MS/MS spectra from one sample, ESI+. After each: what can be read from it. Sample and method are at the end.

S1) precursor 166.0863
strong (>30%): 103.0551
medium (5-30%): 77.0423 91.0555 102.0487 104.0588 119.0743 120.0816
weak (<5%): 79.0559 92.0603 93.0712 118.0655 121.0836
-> Tentative composition C9H12NO2+. A better scan would help confirm this. Retention time: 0.6 min.
Assigned peaks: 103.0551 C8H7+; 120.0816 C8H10N+
Structure candidates for C9H11NO2 [M+H]+, most likely first: Phenylalanine, NC(Cc1ccccc1)C(=O)O (23%); not listed (77%)

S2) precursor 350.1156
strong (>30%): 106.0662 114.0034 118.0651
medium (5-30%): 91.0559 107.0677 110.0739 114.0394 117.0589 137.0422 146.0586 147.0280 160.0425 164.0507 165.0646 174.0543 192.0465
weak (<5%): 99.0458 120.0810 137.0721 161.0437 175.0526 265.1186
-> The ion is C16H20N3O4S+. A better scan would help confirm this. Retention time: 3.1 min.

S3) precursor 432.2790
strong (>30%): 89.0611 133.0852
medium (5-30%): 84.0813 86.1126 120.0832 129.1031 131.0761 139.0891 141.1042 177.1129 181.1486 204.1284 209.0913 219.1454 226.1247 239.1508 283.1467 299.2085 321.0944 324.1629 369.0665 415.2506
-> Tentative composition C18H42NO10+. Retention time: 3.2 min.
Assigned peaks: 84.0813 C5H10N+; 133.0852 C6H13O3+; 177.1129 C8H17O4+

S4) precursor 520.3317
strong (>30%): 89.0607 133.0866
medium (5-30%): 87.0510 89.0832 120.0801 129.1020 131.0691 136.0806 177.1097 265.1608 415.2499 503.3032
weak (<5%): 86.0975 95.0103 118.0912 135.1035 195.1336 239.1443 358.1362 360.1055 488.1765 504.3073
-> [M+NH4]+ of C22H46O12, probably undecaethylene glycol, OCCOCCOCCOCCOCCOCCOCCOCCOCCOCCOCCO. Likely class: Organooxygen compounds. Retention time: 3.3 min.
Assigned peaks: 89.0607 C4H9O2+ (*CCOCCO); 133.0866 C6H13O3+ (*CCOCCOCCO); 239.1443 C17H19O+
Structure candidates for C22H46O12 [M+NH4]+, most likely first: undecaethylene glycol, OCCOCCOCCOCCOCCOCCOCCOCCOCCOCCOCCO (83%); not listed (17%)

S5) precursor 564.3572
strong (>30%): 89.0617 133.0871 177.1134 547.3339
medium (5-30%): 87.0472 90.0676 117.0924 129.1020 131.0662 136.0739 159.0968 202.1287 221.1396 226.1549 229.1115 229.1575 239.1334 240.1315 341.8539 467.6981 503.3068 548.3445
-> The ion is C24H54NO13+. A better scan would help confirm this. Retention time: 3.4 min.

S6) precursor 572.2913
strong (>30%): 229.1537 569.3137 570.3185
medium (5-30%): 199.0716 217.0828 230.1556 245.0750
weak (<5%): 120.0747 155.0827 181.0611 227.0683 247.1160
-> The ion is C25H42N5O10+. A better scan would help confirm this. Some main peaks are unassigned, so the spectrum may be mixed. Retention time: 3.4 min.

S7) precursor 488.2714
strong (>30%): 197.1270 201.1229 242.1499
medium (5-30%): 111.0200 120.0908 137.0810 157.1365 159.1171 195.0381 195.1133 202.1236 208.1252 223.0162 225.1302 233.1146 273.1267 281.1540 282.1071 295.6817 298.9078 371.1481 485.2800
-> Likely formula C21H37N5O8 ([M+H]+, ion C21H38N5O8+). A better scan would help confirm this. Retention time: 3.5 min.
Assigned peaks: 137.0810 C5H13O4+; 159.1171 C12H15+; 195.1133 C10H15N2O2+; 197.1270 C8H15N5O+•; 201.1229 C9H17N2O3+; 242.1499 C11H20N3O3+; 282.1071 C12H16N3O5+

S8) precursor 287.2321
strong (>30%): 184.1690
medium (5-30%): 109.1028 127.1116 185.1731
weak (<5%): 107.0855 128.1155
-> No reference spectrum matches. Tentative formulas, best first: C15H31N2O3+ (49% of fragment height). Retention time: 4.0 min.

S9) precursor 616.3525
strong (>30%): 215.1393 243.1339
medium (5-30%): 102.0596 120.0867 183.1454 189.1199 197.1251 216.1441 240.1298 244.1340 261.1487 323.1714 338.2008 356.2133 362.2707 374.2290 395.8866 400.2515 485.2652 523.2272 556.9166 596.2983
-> Tentative composition C28H50N5O10+. Retention time: 4.0 min.
Assigned peaks: 197.1251 C5H17N4O4+; 215.1393 C10H19N2O3+; 240.1298 C6H18N5O5+; 243.1339 C11H19N2O4+; 244.1340 C15H18NO2+; 261.1487 C16H21O3+; 356.2133 C12H30N5O7+; 362.2707 C22H36NO3+; 374.2290 C17H32N3O6+; 485.2652 C27H37N2O6+
Structure candidates for C28H49N5O10 [M+H]+, most likely first: CC(C)CC(N)C(=O)NC(CC(C)C)C(=O)NC(CC(C)C)C(=O)NC(CCC(=O)O)C(=O)NC(CCC(=O)O)C(=O)O (7%); CC(C)CC(CC(=O)NC(CC(=O)O)C(=O)O)NC(=O)C(CC(C)C)NC(=O)C(NC(=O)C(C)(N)CCC(=O)O)C(C)C (7%); CCC(C)C(NC(=O)C(CCC(=O)O)NC(=O)C(NC(=O)C(NC(=O)CCC(N)C(=O)O)C(C)CC)C(C)CC)C(=O)O (in silico) (3%); not listed (83%)

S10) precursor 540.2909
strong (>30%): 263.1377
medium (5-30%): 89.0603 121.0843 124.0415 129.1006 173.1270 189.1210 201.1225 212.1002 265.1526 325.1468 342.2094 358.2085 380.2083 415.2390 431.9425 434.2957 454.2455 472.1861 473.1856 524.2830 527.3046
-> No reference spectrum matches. No formula scored well. By mass alone: 89.0603 C4H9O2+. Retention time: 4.1 min.

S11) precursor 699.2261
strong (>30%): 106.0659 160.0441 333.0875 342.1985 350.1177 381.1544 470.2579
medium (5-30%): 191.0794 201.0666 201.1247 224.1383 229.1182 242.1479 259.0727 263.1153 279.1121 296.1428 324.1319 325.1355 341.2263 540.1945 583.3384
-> Tentative composition C32H39N6O8S2+. Retention time: 4.4 min.
Assigned peaks: 106.0659 C7H8N+; 201.0666 C11H9N2O2+; 229.1182 C10H17N2O4+; 242.1479 C9H18N6O2+•

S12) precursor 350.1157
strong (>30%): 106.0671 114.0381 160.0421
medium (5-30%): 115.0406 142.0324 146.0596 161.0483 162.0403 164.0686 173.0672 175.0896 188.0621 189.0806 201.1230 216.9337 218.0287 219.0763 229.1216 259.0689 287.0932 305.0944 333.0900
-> Tentatively Ampicillin, CC1(C)SC2C(NC(=O)C(N)c3ccccc3)C(=O)N2C1C(=O)O or a related isomer (C16H19N3O4S, [M+H]+). Likely class: Lactams. Retention time: 4.4 min.
Assigned peaks: 114.0381 C5H8NS+; 142.0324 C6H8NOS+; 146.0596 C9H8NO+; 160.0421 C6H10NO2S+; 175.0896 C7H15N2OS+; 219.0763 C11H11N2O3+; 229.1216 C15H17O2+; 287.0932 C11H17N3O4S+•; 305.0944 C15H17N2O3S+; 333.0900 C16H17N2O4S+
Structure candidates for C16H19N3O4S [M+H]+, most likely first: Ampicillin, CC1(C)SC2C(NC(=O)C(N)c3ccccc3)C(=O)N2C1C(=O)O (58%); Penicillin T, CC1(C)SC2C(NC(=O)Cc3ccc(N)cc3)C(=O)N2C1C(=O)O (6%); CC1(C)SC(C2NC(=O)C(c3ccccc3)NC2=O)NC1C(=O)O (4%); not listed (32%)

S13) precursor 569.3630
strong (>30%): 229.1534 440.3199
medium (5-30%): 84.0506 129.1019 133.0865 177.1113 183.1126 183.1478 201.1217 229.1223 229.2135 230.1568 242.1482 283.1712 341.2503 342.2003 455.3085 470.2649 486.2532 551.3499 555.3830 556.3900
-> Tentative composition C27H49N6O7+. A better scan would help confirm this. Retention time: 4.6 min.
Assigned peaks: 129.1019 C6H13N2O+; 183.1126 C9H15N2O2+; 229.1223 C15H17O2+; 229.2135 C10H25N6+; 242.1482 C9H18N6O2+•; 283.1712 C8H23N6O5+; 341.2503 C12H33N6O5+; 342.2003 C14H26N6O4+•

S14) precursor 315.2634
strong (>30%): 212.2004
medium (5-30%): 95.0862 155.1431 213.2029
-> [M+H]+ of C17H34N2O3; best candidate, uncertain: 2-[3-(decanoylamino)propyl-dimethylazaniumyl]acetate, CCCCCCCCCC(=O)NCCC[N+](C)(C)CC(=O)[O-]. Retention time: 4.8 min.
Assigned peaks: 95.0862 C7H11+; 155.1431 C10H19O+; 212.2004 C13H26NO+
Structure candidates for C17H34N2O3 [M+H]+, most likely first: 2-[3-(decanoylamino)propyl-dimethylazaniumyl]acetate, CCCCCCCCCC(=O)NCCC[N+](C)(C)CC(=O)[O-] (53%); not listed (47%)

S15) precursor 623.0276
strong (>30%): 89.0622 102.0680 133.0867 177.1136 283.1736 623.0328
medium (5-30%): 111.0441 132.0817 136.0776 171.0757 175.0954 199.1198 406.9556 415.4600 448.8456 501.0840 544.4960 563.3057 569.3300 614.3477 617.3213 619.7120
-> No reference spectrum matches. No formula scored well. By mass alone: 171.0757 C7H11N2O3+, 133.0867 C6H13O3+, 111.0441 C6H7O2+. Retention time: 4.9 min.

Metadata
Source: Homo sapiens
MS platform: maXis
Sample: method: Bruker maXis Impact II, C18 reversed-phase LC-MS/MS; material: sputum; clinical group: cystic fibrosis; extract: ethyl acetate and methanol
Data set: Longitudinal CF Sputum Samples
Tags: Cystic Fibrosis
Accession: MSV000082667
